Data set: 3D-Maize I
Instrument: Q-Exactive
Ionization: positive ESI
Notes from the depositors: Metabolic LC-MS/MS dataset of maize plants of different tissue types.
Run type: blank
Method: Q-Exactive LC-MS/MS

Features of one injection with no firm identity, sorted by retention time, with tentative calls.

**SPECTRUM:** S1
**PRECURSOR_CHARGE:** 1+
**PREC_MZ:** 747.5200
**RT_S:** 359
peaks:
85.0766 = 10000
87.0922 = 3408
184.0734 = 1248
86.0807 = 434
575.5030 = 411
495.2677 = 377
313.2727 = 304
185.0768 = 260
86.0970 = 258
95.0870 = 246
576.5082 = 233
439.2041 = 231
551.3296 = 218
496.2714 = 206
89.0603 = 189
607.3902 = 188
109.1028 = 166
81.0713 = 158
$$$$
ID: Fragments with one fitting formula: 87.0922 C4H11N2+, 85.0766 C4H9N2+.

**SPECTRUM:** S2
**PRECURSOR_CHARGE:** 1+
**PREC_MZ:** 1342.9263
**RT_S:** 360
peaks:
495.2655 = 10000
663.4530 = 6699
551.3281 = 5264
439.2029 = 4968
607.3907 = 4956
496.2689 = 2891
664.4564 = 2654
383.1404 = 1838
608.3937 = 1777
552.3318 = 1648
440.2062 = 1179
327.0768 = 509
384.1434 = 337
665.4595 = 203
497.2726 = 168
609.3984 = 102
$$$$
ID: Tentative composition C84H130NO8P2+. Another ion of the same compound would help confirm this. Much of the strong signal is not assigned to this ion.

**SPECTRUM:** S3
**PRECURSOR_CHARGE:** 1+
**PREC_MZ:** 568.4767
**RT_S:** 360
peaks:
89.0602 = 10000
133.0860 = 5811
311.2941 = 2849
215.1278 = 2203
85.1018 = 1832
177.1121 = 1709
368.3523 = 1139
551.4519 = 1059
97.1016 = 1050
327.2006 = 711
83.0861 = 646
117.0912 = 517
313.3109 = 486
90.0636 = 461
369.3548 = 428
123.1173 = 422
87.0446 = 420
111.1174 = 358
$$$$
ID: Tentatively CCCCCCCCCCCCCCCCOCCOCCOCCOCCOCCOCCOCCO or a related isomer (C30H62O8, [M+NH4]+). Class: Organooxygen compounds.
Chance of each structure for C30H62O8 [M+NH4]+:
  CCCCCCCCCCCCCCCCOCCOCCOCCOCCOCCOCCOCCO 68%
  none of these 32%
Fragment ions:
  83.0861 = C6H11+
  85.1018 = C6H13+
  87.0446 = C4H7O2+
  97.1016 = C7H13+
  117.0912 = C6H13O2+
  123.1173 = C9H15+
  215.1278 = C11H19O4+
  311.2941 = C20H39O2+
  327.2006 = C14H31O8+
  551.4519 = C30H63O8+ (loss of NH3)

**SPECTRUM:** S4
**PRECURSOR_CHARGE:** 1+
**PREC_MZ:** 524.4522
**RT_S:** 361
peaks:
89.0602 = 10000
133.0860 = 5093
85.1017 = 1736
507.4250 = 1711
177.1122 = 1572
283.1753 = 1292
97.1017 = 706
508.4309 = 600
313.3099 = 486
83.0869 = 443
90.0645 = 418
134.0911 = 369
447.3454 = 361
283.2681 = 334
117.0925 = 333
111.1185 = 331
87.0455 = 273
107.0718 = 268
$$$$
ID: Tentatively CCCCCCCCCCCCCCCCOCCOCCOCCOCCOCCOCCO or a related isomer (C28H58O7, [M+NH4]+). Class: Organooxygen compounds.
Chance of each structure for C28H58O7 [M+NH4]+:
  CCCCCCCCCCCCCCCCOCCOCCOCCOCCOCCOCCO 57%
  none of these 43%
Fragment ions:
  83.0869 = C6H11+
  85.1017 = C6H13+
  97.1017 = C7H13+
  283.1753 = C12H27O7+
  507.4250 = C28H59O7+ (loss of NH3)

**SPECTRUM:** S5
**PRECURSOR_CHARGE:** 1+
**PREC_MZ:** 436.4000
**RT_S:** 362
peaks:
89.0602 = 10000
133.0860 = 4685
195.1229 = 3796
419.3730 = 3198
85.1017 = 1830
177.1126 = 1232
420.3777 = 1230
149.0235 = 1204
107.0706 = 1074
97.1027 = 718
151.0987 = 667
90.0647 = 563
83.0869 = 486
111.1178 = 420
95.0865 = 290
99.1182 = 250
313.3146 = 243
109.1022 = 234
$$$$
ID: [M+NH4]+ of C24H50O5; probably 2-[2-[2-(2-hexadecoxyethoxy)ethoxy]ethoxy]ethanol, CCCCCCCCCCCCCCCCOCCOCCOCCOCCO or a near isomer. Class: Organooxygen compounds.
Chance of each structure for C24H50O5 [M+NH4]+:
  2-[2-[2-(2-hexadecoxyethoxy)ethoxy]ethoxy]ethanol, CCCCCCCCCCCCCCCCOCCOCCOCCOCCO 72%
  none of these 28%
Fragment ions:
  83.0869 = C6H11+
  85.1017 = C6H13+
  97.1027 = C7H13+
  107.0706 = C4H11O3+
  111.1178 = C8H15+
  195.1229 = C8H19O5+
  419.3730 = C24H51O5+ (loss of NH3)

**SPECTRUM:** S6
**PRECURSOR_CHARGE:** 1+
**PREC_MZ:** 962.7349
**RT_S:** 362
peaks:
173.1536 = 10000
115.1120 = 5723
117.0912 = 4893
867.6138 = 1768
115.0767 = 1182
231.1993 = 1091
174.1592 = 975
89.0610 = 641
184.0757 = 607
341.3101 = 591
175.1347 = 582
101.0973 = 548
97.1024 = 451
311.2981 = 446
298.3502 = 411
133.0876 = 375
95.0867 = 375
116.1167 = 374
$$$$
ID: Tentative composition C49H104NO16+.
Chance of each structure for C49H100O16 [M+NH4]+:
  CCCCOCC(C)OCC(C)OCC(C)OCC(C)OCC(C)OCC(C)OCC(C)OCC(C)OCC(C)OCC(C)OCC(C)OCC(C)OCC(C)OCC(C)OCC(C)O (in silico) 13%
  none of these 87%
Fragment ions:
  89.0610 = C4H9O2+
  97.1024 = C7H13+
  101.0973 = C6H13O+
  115.0767 = C6H11O2+
  115.1120 = C7H15O+
  117.0912 = C6H13O2+
  173.1536 = C10H21O2+
  175.1347 = C9H19O3+
  184.0757 = C12H10NO+
  231.1993 = C16H25N+•

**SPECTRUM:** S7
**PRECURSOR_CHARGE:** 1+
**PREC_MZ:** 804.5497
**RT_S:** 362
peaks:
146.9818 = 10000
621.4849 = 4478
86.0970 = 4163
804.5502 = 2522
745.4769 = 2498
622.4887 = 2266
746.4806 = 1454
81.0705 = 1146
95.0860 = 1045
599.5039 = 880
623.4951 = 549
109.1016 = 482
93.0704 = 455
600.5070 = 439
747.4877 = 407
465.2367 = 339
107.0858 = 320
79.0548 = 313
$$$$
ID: Tentatively the lipid PC 36:4 (C44H80NO8P, [M+Na]+).
Fragment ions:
  81.0705 = C6H9+
  86.0970 = C5H12N+
  93.0704 = C7H9+
  95.0860 = C7H11+
  109.1016 = C8H13+
  146.9818 = C2H5NaO4P+
  745.4769 = C41H71NaO8P+ (loss of C3H9N)
  746.4806 = C40H70NNaO8P+ (loss of C4H10)
  804.5502 = C44H80NNaO8P+ (precursor)

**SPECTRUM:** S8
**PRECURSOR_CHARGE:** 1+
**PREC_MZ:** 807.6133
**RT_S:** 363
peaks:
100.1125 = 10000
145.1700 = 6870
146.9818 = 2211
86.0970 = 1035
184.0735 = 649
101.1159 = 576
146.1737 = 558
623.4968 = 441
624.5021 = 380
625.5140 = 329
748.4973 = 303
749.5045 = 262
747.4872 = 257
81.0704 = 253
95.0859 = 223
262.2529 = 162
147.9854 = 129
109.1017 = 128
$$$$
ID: Fragments with one fitting formula: 145.1700 C8H21N2+, 100.1125 C6H14N+, 86.0970 C5H12N+.

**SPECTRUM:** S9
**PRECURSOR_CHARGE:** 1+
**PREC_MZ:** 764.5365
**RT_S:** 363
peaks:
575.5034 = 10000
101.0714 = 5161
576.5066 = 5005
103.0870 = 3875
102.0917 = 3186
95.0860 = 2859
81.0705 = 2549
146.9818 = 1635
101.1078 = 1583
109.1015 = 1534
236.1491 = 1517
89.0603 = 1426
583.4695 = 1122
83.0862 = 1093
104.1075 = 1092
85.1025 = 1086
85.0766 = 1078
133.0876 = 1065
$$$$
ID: Fragments with one fitting formula: 109.1015 C8H13+, 104.1075 C5H14NO+, 103.0870 C4H11N2O+, 101.1078 C5H13N2+, 101.0714 C4H9N2O+, 95.0860 C7H11+, 89.0603 C4H9O2+, 85.1025 C6H13+, 85.0766 C4H9N2+, 83.0862 C6H11+, 81.0705 C6H9+.

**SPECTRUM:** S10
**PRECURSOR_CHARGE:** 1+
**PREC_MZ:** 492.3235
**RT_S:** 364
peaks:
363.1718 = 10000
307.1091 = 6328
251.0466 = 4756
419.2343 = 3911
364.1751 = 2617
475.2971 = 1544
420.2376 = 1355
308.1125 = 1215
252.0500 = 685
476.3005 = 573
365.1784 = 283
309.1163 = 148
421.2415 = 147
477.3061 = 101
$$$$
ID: [M+NH4]+ of C28H43O4P; best candidate, uncertain: bis(2,4-ditert-butylphenyl) hydrogen phosphate, CC(C)(C)c1ccc(OP(=O)(O)Oc2ccc(C(C)(C)C)cc2C(C)(C)C)c(C(C)(C)C)c1. Class: Organic phosphoric acids and derivatives.
Chance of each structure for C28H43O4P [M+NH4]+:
  bis(2,4-ditert-butylphenyl) hydrogen phosphate, CC(C)(C)c1ccc(OP(=O)(O)Oc2ccc(C(C)(C)C)cc2C(C)(C)C)c(C(C)(C)C)c1 64%
  bis(2,6-ditert-butylphenyl) hydrogen phosphate, CC(C)(C)c1cccc(C(C)(C)C)c1OP(=O)(O)Oc1c(C(C)(C)C)cccc1C(C)(C)C 4%
  bis(3,5-ditert-butylphenyl) hydrogen phosphate, CC(C)(C)c1cc(OP(=O)(O)Oc2cc(C(C)(C)C)cc(C(C)(C)C)c2)cc(C(C)(C)C)c1 3%
  none of these 29%
Fragment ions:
  251.0466 = C12H12O4P+
  307.1091 = C16H20O4P+ (loss of C12H27N)
  363.1718 = C20H28O4P+ (loss of C8H19N)
  419.2343 = C24H36O4P+ (loss of C4H11N)
  475.2971 = C28H44O4P+ (loss of NH3)

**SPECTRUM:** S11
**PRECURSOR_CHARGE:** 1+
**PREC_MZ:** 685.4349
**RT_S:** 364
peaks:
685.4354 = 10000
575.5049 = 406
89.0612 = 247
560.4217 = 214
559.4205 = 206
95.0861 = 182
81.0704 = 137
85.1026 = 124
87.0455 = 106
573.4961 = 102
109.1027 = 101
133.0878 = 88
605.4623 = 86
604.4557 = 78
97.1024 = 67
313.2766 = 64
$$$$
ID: Composition C42H63NaO4P+; not identified further. Another ion of the same compound would help confirm this.

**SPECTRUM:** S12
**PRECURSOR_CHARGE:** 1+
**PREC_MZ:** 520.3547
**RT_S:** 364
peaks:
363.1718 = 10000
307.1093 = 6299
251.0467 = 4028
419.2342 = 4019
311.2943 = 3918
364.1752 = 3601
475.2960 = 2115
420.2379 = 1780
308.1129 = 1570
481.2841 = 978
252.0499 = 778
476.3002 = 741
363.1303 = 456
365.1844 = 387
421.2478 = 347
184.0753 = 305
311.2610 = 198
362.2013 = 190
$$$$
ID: [M+NH4]+ of C30H47O4P; best candidate, uncertain: bis(2,4-ditert-butylphenyl) ethyl phosphate, CCOP(=O)(Oc1ccc(C(C)(C)C)cc1C(C)(C)C)Oc1ccc(C(C)(C)C)cc1C(C)(C)C.
Chance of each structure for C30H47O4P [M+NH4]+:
  bis(2,4-ditert-butylphenyl) ethyl phosphate, CCOP(=O)(Oc1ccc(C(C)(C)C)cc1C(C)(C)C)Oc1ccc(C(C)(C)C)cc1C(C)(C)C 66%
  none of these 34%
Fragment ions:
  251.0467 = C12H12O4P+
  307.1093 = C16H20O4P+
  363.1718 = C20H28O4P+ (loss of C10H23N)
  419.2342 = C24H36O4P+ (loss of C6H15N)
  475.2960 = C28H44O4P+ (loss of C2H7N)

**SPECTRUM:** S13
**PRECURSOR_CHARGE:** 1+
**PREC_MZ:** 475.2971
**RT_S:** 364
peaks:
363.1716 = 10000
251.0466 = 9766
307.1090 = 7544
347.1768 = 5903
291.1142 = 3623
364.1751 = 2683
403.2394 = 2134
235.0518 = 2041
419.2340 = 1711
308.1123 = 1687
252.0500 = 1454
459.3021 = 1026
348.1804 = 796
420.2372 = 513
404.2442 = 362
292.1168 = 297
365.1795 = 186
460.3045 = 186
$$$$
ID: C28H44O4P+; most likely C28H43O4P as [M+H]+. No structure assigned. Class: Organic phosphoric acids and derivatives.
Chance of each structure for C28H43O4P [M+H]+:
  bis(2,4-ditert-butylphenyl) hydrogen phosphate, CC(C)(C)c1ccc(OP(=O)(O)Oc2ccc(C(C)(C)C)cc2C(C)(C)C)c(C(C)(C)C)c1 30%
  bis(2,6-ditert-butylphenyl) hydrogen phosphate, CC(C)(C)c1cccc(C(C)(C)C)c1OP(=O)(O)Oc1c(C(C)(C)C)cccc1C(C)(C)C 7%
  CC(C)(C)CC(C)(C)c1ccc(OP(=O)(O)Oc2ccc(C(C)(C)CC(C)(C)C)cc2)cc1 4%
  bis(3,5-ditert-butylphenyl) hydrogen phosphate, CC(C)(C)c1cc(OP(=O)(O)Oc2cc(C(C)(C)C)cc(C(C)(C)C)c2)cc(C(C)(C)C)c1 3%
  none of these 56%
Fragment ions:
  235.0518 = C12H12O3P+
  251.0466 = C12H12O4P+
  291.1142 = C16H20O3P+ (loss of C12H24O)
  307.1090 = C16H20O4P+ (loss of C12H24)
  347.1768 = C20H28O3P+ (loss of C8H16O)
  363.1716 = C20H28O4P+ (loss of C8H16)
  403.2394 = C24H36O3P+ (loss of C4H8O)
  419.2340 = C24H36O4P+ (loss of C4H8)

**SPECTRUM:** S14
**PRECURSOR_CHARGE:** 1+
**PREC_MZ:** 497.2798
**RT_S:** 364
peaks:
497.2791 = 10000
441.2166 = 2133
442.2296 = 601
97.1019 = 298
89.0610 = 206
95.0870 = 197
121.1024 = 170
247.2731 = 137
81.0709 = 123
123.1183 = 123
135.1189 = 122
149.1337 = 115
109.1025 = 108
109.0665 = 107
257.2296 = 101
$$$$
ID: C28H43NaO4P+; most likely C28H43O4P as [M+Na]+. No structure assigned. Class: Organic phosphoric acids and derivatives. Another ion of the same compound would help confirm this.
Fragment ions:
  81.0709 = C6H9+
  95.0870 = C7H11+
  97.1019 = C7H13+
  109.1025 = C8H13+
  121.1024 = C9H13+
  123.1183 = C9H15+
  149.1337 = C11H17+
  441.2166 = C24H35NaO4P+ (loss of C4H8)
  497.2791 = C28H43NaO4P+ (precursor)

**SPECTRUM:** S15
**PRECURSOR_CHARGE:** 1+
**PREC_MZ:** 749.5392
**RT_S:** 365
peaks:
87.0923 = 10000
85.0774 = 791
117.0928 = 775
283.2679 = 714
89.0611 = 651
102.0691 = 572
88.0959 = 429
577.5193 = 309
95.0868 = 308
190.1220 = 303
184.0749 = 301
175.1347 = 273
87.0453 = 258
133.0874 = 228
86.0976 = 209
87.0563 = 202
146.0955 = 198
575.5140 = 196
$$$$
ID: Tentative composition C38H78NaO12+. Another ion of the same compound would help confirm this. Much of the strong signal is not assigned to this ion.
